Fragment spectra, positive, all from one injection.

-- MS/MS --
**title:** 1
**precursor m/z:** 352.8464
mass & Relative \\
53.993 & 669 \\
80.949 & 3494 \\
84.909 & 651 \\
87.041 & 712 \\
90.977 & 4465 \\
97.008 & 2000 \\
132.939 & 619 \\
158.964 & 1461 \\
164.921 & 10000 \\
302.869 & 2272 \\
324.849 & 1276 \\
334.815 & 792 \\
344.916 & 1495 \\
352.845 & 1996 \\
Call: Likely inorganic or metal-containing ion. Estimated probability 0.80. The spectrum may be mixed. RT 33.2 min. Energy setting: 27.5.

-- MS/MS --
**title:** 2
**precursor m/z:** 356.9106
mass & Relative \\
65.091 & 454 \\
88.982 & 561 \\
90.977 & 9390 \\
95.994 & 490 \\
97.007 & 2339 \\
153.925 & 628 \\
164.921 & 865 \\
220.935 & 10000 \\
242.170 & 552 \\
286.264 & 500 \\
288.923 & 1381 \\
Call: Likely inorganic or metal-containing ion. This scan alone may not settle the call. Estimated probability 0.78. RT 33.4 min. Energy setting: 27.5.

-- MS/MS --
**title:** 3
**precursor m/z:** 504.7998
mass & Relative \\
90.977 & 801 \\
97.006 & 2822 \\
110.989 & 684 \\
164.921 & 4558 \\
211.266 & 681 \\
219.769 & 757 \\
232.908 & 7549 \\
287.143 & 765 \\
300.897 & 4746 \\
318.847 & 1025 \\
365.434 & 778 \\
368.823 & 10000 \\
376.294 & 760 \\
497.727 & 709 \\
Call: Likely inorganic or metal-containing ion. Estimated probability 0.80. The spectrum may be mixed. RT 33.3 min. Energy setting: 27.5.

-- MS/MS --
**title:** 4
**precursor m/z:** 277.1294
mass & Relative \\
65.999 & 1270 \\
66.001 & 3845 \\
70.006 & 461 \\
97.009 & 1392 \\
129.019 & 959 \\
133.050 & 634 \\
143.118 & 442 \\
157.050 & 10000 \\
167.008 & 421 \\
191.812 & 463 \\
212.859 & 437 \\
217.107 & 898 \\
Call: [M+H]+ of C12H20O7; probably Triethyl citrate, CCOC(=O)CC(O)(CC(=O)OCC)C(=O)OCC or a near isomer. Likely class: Carboxylic acids and derivatives. Estimated probability 0.88. RT 33.2 min. Energy setting: 27.5.
Peak assignments: 129.019: C5H5O4+ (loss of C7H16O3); 133.050: C5H9O4+ (loss of C7H12O3); 157.050: C7H9O4+ (loss of C5H12O3); 217.107: C10H17O5+ (loss of C2H4O2)
Structure candidates for C12H20O7 [M+H]+, most likely first: 0.42 Triethyl citrate, CCOC(=O)CC(O)(CC(=O)OCC)C(=O)OCC; 0.58 other

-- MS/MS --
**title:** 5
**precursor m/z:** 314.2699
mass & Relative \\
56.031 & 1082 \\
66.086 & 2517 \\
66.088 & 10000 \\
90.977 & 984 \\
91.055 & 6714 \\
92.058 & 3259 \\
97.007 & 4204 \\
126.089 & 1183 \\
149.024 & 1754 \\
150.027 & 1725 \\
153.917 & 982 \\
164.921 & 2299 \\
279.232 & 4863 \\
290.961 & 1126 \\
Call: Ion formula probably C18H36NO3+. This scan alone may not settle the call. Some main peaks are unassigned, so the spectrum may be mixed. The spectrum may be mixed. RT 33.4 min. Energy setting: 27.5.

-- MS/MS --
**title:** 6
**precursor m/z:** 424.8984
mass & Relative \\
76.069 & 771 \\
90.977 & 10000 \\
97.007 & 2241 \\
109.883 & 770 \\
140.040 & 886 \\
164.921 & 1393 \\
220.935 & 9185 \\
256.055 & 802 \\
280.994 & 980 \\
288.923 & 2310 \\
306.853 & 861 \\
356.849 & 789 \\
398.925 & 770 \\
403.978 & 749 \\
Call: Likely inorganic or metal-containing ion. Estimated probability 0.80. RT 33.2 min. Energy setting: 27.5.

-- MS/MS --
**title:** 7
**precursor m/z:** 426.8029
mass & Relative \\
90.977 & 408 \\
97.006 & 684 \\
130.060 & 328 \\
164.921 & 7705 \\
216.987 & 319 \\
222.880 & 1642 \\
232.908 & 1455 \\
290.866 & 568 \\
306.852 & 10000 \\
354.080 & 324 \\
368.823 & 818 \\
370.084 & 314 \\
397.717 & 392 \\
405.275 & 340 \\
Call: Likely inorganic or metal-containing ion. Estimated probability 0.80. RT 33.3 min. Energy setting: 27.5.

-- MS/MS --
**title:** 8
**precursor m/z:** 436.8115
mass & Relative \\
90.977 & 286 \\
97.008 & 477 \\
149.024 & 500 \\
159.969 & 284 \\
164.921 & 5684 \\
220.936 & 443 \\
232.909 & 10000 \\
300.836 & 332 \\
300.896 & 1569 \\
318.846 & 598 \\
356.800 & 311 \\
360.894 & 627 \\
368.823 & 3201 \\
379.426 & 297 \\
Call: Likely inorganic or metal-containing ion. Estimated probability 0.80. The spectrum may be mixed. RT 33.2 min. Energy setting: 27.5.

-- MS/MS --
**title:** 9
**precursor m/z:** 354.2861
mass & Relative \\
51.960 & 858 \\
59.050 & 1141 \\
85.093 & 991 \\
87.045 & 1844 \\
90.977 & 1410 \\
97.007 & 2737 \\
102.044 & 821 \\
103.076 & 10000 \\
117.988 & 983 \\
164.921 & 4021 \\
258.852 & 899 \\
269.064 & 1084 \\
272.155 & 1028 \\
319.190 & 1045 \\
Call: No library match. No confident formula. Fragments with one fitting formula: 103.076 C5H11O2+, 87.045 C4H7O2+. RT 33.2 min. Energy setting: 27.5.

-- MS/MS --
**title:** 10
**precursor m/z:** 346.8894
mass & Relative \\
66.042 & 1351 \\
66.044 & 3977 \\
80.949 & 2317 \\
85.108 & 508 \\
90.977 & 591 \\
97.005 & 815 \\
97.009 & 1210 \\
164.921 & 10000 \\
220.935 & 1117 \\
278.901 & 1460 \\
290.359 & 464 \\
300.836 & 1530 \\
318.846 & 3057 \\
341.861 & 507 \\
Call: Likely inorganic or metal-containing ion. Estimated probability 0.80. The spectrum may be mixed. RT 33.4 min. Energy setting: 27.5.

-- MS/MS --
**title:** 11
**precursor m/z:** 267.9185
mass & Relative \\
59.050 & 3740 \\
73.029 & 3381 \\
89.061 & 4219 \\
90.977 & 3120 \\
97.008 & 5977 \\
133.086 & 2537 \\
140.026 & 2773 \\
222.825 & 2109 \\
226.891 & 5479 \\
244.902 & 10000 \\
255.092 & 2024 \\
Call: Likely inorganic or metal-containing ion. This scan alone may not settle the call. Estimated probability 0.78. The spectrum may be mixed. RT 33.4 min. Energy setting: 27.5.

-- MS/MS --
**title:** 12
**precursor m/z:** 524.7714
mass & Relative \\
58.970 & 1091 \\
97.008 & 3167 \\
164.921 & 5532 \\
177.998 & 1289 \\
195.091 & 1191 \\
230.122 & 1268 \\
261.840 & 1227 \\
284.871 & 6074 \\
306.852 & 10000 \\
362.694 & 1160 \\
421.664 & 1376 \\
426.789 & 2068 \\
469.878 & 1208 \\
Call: Likely inorganic or metal-containing ion. Estimated probability 0.80. RT 33.4 min. Energy setting: 27.5.

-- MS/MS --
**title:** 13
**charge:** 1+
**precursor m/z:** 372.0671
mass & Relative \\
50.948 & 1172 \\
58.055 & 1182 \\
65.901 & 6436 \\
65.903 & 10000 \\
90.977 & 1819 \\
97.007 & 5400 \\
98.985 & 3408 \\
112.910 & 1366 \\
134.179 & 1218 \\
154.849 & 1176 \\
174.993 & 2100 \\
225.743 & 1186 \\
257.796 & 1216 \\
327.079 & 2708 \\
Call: Likely inorganic or metal-containing ion. This scan alone may not settle the call. Estimated probability 0.78. RT 33.3 min. Energy setting: 27.5.

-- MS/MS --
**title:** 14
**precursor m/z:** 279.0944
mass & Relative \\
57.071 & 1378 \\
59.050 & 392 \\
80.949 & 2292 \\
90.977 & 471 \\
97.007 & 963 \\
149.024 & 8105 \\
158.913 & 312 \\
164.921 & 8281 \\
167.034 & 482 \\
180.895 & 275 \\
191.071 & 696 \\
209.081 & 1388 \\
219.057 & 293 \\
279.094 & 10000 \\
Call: Ion formula probably C18H16OP+. Some main peaks are unassigned, so the spectrum may be mixed. The spectrum may be mixed. RT 33.2 min. Energy setting: 27.5.

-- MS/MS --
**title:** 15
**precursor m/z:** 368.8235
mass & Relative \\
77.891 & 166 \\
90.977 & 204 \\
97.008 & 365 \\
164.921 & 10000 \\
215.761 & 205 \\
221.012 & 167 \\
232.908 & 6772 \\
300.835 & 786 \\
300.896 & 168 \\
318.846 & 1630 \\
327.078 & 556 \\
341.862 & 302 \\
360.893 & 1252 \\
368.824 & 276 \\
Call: Likely inorganic or metal-containing ion. Estimated probability 0.80. The spectrum may be mixed. RT 33.2 min. Energy setting: 27.5.

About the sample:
Organism or sample type: Homo sapiens
MS platform: Thermo Q Exactive Orbitrap
Sample: time: day 19; material: Adipocyte spheroids; treatment: adipogenic differentiation cocktail; method: ACN phase; reversed phase C18; positive mode; strain: TERT-hWA; extract: ACN phase
Project: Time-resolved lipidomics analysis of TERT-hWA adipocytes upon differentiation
